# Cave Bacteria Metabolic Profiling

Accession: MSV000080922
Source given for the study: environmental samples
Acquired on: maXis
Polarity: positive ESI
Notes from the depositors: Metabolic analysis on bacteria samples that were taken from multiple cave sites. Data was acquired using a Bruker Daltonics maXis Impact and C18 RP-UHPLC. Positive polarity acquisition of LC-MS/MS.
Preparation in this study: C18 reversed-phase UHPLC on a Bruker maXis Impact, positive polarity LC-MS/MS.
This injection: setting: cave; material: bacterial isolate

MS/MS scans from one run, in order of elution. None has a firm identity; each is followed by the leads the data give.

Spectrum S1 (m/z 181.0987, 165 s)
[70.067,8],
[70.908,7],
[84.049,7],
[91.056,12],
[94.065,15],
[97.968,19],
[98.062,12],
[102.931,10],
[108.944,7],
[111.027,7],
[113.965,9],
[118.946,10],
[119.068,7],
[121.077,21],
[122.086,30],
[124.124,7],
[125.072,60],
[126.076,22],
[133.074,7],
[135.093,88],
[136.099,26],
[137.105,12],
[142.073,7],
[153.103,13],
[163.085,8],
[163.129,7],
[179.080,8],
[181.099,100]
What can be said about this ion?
Best ion formula, uncertain: C9H13N2O2+. This scan alone may not settle the call.
Peaks:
  181.099 = C9H13N2O2+ precursor
  153.103 = C8H13N2O+ loss of CO
  135.093 = C8H11N2+ loss of CH2O2
  133.074 = C8H9N2+ loss of CH4O2
  125.072 = C6H9N2O+ loss of C3H4O
  121.077 = C7H9N2+ loss of C2H4O2
  98.062 = C5H8NO+ loss of C4H5NO
  94.065 = C6H8N+ loss of C3H5NO2
  91.056 = C7H7+ loss of C2H6N2O2
  70.067 = C4H8N+

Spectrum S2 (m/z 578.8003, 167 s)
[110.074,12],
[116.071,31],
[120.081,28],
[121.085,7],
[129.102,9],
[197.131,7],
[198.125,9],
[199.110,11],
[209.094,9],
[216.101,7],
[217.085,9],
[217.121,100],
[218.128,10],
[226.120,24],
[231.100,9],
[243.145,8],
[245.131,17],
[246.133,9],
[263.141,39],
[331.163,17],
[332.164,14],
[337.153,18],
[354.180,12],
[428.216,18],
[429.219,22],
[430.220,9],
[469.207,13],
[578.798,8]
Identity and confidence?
Fragments with one fitting formula: 116.071 C5H10NO2+.

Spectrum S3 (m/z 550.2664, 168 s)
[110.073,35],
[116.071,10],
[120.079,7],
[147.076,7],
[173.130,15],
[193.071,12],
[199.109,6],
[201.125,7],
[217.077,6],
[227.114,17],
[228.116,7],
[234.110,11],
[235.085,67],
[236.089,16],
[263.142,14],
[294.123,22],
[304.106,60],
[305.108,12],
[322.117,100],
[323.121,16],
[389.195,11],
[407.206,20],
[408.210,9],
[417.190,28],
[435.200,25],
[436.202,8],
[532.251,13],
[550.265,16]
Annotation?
Likely formula C24H35N7O8 ([M+H]+, ion C24H36N7O8+). This scan alone may not settle the call.
Peaks:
  550.265 = C24H36N7O8+ precursor
  532.251 = C24H34N7O7+ loss of H2O
  322.117 = C13H16N5O5+
  199.109 = C9H15N2O3+
  173.130 = C8H17N2O2+
  147.076 = C5H11N2O3+
  120.079 = C8H10N+
  116.071 = C5H10NO2+

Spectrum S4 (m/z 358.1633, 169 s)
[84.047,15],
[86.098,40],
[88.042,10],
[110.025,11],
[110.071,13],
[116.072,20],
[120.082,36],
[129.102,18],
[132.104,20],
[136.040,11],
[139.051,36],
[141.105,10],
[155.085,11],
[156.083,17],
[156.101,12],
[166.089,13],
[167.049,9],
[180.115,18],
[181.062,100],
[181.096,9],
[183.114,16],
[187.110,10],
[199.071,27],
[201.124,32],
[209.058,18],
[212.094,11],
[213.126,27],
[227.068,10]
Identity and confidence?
Best ion formula, uncertain: C15H24N3O7+. This scan alone may not settle the call.
Peaks:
  227.068 = C9H11N2O5+
  201.124 = C9H17N2O3+
  199.071 = C8H11N2O4+
  183.114 = C9H15N2O2+
  181.096 = C9H13N2O2+
  181.062 = C8H9N2O3+
  167.049 = C12H7O+
  156.101 = C8H14NO2+
  156.083 = C11H10N+
  155.085 = C12H11+
  139.051 = C6H7N2O2+
  136.040 = C7H6NO2+
  132.104 = C6H14NO2+
  129.102 = C6H13N2O+
  120.082 = C8H10N+
  116.072 = C5H10NO2+
  110.071 = C5H8N3+
  110.025 = C5H4NO2+
  86.098 = C5H12N+

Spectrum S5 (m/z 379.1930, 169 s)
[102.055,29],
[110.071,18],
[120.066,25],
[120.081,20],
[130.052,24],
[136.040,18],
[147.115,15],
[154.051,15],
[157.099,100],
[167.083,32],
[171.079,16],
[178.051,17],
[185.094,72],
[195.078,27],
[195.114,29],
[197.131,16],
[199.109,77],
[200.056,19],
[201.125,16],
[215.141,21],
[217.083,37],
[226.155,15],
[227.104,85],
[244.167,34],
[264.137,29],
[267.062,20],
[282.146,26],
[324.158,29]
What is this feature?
Fragments with one fitting formula: 102.055 C4H8NO2+.

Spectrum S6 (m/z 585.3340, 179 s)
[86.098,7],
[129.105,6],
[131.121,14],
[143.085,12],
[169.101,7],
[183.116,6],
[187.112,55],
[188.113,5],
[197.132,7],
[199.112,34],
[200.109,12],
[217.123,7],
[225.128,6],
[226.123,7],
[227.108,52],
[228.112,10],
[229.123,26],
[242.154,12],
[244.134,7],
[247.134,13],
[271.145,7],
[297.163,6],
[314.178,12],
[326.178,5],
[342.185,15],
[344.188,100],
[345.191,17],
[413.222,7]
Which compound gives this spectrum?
Best ion formula, uncertain: C25H45N8O8+. This spectrum alone may not be enough to confirm it.
Peaks:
  342.185 = C12H28N3O8+
  247.134 = C15H19O3+
  229.123 = C15H17O2+
  226.123 = C15H16NO+
  217.123 = C14H17O2+
  199.112 = C14H15O+
  197.132 = C15H17+
  187.112 = C13H15O+
  183.116 = C14H15+
  169.101 = C13H13+
  143.085 = C11H11+
  86.098 = C5H12N+

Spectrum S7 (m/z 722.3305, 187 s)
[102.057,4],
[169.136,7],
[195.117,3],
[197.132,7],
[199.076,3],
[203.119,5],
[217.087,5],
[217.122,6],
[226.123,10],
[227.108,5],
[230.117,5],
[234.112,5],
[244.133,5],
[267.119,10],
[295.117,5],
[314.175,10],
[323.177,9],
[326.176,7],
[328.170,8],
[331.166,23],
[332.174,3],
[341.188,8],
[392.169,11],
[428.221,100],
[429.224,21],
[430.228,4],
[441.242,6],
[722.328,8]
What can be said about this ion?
Candidate ion formulas, none certain: C43H48NO9+ 0.22.

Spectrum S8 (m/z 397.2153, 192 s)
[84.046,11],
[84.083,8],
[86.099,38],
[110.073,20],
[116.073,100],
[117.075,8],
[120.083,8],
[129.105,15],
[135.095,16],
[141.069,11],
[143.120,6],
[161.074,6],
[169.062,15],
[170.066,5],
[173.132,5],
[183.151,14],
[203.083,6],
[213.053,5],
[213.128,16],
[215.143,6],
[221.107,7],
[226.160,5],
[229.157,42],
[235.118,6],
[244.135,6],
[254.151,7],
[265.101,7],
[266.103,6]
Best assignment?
Fragments with one fitting formula: 84.083 C5H10N+, 84.046 C4H6NO+.

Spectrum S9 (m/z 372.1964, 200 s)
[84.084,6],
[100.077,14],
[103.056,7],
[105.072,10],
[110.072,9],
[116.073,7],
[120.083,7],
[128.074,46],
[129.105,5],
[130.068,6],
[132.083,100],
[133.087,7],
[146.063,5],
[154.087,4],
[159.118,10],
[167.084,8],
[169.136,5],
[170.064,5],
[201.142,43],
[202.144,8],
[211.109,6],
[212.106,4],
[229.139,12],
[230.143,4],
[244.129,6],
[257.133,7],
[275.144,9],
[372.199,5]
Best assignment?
Best ion formula, uncertain: C20H26N3O4+. This scan alone may not settle the call. Some main peaks are unassigned, so the spectrum may be mixed.

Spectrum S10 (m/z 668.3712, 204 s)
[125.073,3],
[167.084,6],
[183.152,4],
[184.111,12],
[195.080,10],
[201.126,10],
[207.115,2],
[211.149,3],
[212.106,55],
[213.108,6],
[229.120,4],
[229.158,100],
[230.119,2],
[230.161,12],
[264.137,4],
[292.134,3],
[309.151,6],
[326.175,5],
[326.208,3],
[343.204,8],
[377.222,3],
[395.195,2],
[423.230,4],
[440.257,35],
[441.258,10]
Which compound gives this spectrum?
Candidate ion formulas, none certain: C40H50N3O6+ 0.09.

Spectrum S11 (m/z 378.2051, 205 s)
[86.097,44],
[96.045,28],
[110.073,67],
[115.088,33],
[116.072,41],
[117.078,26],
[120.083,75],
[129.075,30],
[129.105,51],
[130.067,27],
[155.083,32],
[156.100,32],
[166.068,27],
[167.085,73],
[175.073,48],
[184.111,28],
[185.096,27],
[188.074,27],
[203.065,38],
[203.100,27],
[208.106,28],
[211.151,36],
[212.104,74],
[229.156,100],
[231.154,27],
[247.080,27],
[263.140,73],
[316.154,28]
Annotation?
Fragments with one fitting formula: 116.072 C5H10NO2+, 115.088 C5H11N2O+, 86.097 C5H12N+. Commonly read as 86.097 (leucine or isoleucine immonium), though other structures fit. Candidate ion formulas, none certain: C16H32N3O5S+ 0.08.

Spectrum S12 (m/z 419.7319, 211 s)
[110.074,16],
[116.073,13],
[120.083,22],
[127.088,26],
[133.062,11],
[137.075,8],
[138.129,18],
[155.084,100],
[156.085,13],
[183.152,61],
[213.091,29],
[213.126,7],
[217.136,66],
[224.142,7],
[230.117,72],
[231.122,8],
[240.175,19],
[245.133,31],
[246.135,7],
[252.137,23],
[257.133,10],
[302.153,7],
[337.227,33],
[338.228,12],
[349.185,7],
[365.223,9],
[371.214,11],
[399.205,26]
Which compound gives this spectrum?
Fragments with one fitting formula: 138.129 C9H16N+, 127.088 C6H11N2O+.

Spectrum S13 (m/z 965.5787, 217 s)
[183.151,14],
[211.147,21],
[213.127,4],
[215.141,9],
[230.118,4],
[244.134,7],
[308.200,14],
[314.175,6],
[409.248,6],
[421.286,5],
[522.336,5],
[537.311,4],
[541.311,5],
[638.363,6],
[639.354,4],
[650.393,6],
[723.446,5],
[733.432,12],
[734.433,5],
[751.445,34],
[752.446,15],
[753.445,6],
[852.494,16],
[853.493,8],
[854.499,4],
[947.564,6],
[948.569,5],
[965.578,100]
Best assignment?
Likely formula C45H76N10O13 ([M+H]+, ion C45H77N10O13+).
Ranked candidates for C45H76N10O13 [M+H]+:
  CCC(C)C(N)C(=O)N1CCCC1C(=O)N1CCCC1C(=O)NC(CC(C)C)C(=O)NC(C(=O)NC(CCC(N)=O)C(=O)NC(C(=O)N1CCCC1C(=O)NC(C(=O)O)C(C)C)C(C)O)C(C)O (51%)
  none of these (49%)
Peaks:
  965.578 = C45H77N10O13+ precursor
  947.564 = C45H75N10O12+ loss of H2O
  230.118 = C14H16NO2+
  213.127 = C15H17O+
  211.147 = C16H19+
  183.151 = C10H19N2O+

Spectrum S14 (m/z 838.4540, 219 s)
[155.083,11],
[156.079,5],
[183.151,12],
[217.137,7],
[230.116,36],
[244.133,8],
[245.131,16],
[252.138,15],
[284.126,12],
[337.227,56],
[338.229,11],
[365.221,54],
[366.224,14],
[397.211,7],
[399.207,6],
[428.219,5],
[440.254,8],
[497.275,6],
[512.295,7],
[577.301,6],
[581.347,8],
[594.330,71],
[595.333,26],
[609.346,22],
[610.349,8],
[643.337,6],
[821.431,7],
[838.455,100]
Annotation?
Likely formula C41H59N9O10 ([M+H]+, ion C41H60N9O10+). This scan alone may not settle the call.
Ranked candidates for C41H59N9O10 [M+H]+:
  CCC(C)C(NC(=O)C1CCCN1C(=O)CNC(=O)C1CCCN1C(=O)C(Cc1ccccc1)NC(=O)C1CCCN1)C(=O)N1CCCC1C(=O)NC(CC(N)=O)C(=O)O (37%)
  CC(C)CC(NC(=O)C1CCCN1C(=O)CNC(=O)C1CCCN1C(=O)C(Cc1ccccc1)NC(=O)C1CCCN1)C(=O)N1CCCC1C(=O)NC(CC(N)=O)C(=O)O (in silico) (3%)
  none of these (60%)
Peaks:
  838.455 = C41H60N9O10+ precursor
  252.138 = C17H18NO+
  183.151 = C10H19N2O+
  155.083 = C7H11N2O2+

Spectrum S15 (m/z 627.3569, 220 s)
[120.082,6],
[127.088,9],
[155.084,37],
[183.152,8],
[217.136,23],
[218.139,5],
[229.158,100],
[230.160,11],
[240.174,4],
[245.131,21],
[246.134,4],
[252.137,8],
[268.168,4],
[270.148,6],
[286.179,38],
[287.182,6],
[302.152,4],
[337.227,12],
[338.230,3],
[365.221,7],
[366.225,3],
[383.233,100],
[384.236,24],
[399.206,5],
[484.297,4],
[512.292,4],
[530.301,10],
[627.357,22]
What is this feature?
Likely formula C32H46N6O7 ([M+H]+, ion C32H47N6O7+). This scan alone may not settle the call.
Ranked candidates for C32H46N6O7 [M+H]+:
  Isoleucine, L-prolyl-phenylalanyl-prolylglycyl-prolyl-, CCC(C)C(NC(=O)C1CCCN1C(=O)CNC(=O)C1CCCN1C(=O)C(Cc1ccccc1)NC(=O)C1CCCN1)C(=O)O (16%)
  CC(C)CC(NC(=O)C1CCCN1C(=O)CNC(=O)C1CCCN1C(=O)C(N)Cc1ccccc1)C(=O)N1CCCC1C(=O)O (in silico) (4%)
  none of these (80%)
Peaks:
  627.357 = C32H47N6O7+ precursor
  530.301 = C27H40N5O6+ loss of C5H7NO
  512.292 = C27H38N5O5+
  399.206 = C21H27N4O4+
  240.174 = C17H22N+
  217.136 = C13H17N2O+
  155.084 = C12H11+
  127.088 = C6H11N2O+
  120.082 = C8H10N+

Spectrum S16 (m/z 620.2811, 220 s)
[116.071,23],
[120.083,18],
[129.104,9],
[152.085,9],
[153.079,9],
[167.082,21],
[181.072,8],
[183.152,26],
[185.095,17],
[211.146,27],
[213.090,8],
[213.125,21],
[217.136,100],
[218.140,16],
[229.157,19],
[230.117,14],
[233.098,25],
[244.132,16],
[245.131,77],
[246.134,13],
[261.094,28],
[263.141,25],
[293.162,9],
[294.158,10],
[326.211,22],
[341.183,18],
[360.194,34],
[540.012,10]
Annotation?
Likely formula C29H41N5O8S ([M+H]+, ion C29H42N5O8S+). Likely class: Polypeptides. This scan alone may not settle the call.
Ranked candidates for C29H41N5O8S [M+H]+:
  CSCCC(NC(=O)C(N)CCC(=O)O)C(=O)N1CCCC1C(=O)NC(Cc1ccccc1)C(=O)N1CCCC1C(=O)O (in silico) (19%)
  none of these (81%)
Peaks:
  230.117 = C14H16NO2+
  213.125 = C10H17N2O3+
  167.082 = C8H11N2O2+
  152.085 = C4H14N3OS+
  129.104 = C6H13N2O+
  120.083 = C5H14NS+
  116.071 = C5H10NO2+

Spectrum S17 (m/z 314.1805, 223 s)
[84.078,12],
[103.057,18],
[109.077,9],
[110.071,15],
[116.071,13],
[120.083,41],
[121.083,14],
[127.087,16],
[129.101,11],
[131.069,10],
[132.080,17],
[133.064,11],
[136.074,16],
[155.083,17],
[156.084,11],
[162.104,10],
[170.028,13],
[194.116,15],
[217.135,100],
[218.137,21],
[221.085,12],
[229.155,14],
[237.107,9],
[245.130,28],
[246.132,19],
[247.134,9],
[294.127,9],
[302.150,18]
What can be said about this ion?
Fragments with one fitting formula: 116.071 C5H10NO2+, 109.077 C6H9N2+.

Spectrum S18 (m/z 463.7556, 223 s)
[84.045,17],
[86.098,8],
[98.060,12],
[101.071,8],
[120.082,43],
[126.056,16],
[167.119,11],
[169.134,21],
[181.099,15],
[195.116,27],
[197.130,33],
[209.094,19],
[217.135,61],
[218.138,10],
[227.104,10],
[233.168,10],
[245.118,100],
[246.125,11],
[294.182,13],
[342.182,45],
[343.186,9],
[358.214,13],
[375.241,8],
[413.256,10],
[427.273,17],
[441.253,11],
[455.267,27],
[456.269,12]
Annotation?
Fragments with one fitting formula: 101.071 C4H9N2O+, 86.098 C5H12N+, 84.045 C4H6NO+. Commonly read as 84.045 (glutamate or glutamine fragment), though other structures fit.

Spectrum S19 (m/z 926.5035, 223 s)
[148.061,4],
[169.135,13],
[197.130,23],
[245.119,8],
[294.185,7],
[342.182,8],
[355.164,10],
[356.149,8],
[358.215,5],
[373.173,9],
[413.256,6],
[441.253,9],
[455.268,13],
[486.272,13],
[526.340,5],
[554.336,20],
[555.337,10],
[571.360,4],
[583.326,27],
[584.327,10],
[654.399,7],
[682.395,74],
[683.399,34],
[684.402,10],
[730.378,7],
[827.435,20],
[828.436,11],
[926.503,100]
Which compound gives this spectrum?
Tentatively CCC(C)C(NC(=O)C(Cc1ccccc1)NC(=O)C1CCCN1C(=O)C1CCCN1C(=O)C(N)C(C)C)C(=O)NC(CCC(N)=O)C(=O)N1CCCC1C(=O)NC(CCC(=O)O)C(=O)O or a related isomer (C45H67N9O12, [M+H]+).
Peaks:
  926.503 = C45H68N9O12+ precursor
  197.130 = C10H17N2O2+
  169.135 = C9H17N2O+
